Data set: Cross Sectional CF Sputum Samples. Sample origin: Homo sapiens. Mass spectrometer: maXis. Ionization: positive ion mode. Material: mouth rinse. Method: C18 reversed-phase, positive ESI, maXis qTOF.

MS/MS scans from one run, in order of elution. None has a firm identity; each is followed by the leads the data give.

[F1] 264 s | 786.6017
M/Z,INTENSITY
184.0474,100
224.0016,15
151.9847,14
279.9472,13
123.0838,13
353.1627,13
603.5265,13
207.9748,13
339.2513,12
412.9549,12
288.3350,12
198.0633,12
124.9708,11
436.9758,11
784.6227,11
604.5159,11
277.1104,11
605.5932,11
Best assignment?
Ion formula probably C44H85NO8P+. Much of the strong signal is not assigned to this ion.

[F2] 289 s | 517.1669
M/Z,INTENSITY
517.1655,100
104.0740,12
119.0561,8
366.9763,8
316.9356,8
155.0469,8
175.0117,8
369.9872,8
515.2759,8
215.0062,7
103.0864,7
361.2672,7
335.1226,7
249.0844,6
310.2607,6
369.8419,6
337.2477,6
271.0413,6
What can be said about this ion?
By mass alone: 103.0864 C4H11N2O+. No confident formula. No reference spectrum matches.

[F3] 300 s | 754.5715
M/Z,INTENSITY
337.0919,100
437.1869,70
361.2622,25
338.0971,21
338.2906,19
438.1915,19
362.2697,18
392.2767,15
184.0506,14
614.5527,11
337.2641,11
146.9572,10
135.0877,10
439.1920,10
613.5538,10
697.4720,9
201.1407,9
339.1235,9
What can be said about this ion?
Ion formula probably C43H81NO7P+.

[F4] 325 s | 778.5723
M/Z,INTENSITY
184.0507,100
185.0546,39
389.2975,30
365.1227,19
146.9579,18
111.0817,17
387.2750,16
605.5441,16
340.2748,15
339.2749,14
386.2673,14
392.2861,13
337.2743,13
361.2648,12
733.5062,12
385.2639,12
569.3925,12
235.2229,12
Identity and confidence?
Ion formula probably C45H81NO7P+.
Peak formulas, by exact mass: 337.2743 C21H37O3+ | 569.3925 C32H58O6P+

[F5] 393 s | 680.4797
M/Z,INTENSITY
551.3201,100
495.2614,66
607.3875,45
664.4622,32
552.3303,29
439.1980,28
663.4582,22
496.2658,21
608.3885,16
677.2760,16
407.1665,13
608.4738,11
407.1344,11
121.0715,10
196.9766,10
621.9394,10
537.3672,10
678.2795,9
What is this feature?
Ion formula probably C42H67NO4P+. A better scan would help confirm this.

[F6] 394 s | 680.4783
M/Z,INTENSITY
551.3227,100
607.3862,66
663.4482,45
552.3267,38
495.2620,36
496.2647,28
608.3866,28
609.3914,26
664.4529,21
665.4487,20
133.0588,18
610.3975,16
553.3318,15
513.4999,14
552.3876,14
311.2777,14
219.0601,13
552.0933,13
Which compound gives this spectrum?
Ion formula probably C42H67NO4P+. A better scan would help confirm this.

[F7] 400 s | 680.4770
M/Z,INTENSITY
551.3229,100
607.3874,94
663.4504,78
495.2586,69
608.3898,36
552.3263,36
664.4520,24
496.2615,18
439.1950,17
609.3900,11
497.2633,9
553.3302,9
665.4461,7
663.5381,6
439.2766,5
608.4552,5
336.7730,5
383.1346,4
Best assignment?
Ion formula probably C42H67NO4P+. Likely class: Organic phosphoric acids and derivatives.
Peak formulas, by exact mass: 607.3874 C38H56O4P+ (loss of C4H11N) | 663.4504 C42H64O4P+ (loss of NH3)

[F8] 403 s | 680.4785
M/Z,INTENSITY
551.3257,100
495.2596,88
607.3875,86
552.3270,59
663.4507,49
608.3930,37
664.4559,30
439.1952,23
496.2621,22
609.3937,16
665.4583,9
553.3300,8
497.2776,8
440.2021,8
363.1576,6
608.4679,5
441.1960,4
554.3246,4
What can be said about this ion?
Ion formula probably C42H67NO4P+.
Peak formulas, by exact mass: 551.3257 C34H48O4P+ | 552.3270 C33H47NO4P+ | 607.3875 C38H56O4P+ (loss of C4H11N) | 663.4507 C42H64O4P+ (loss of NH3)
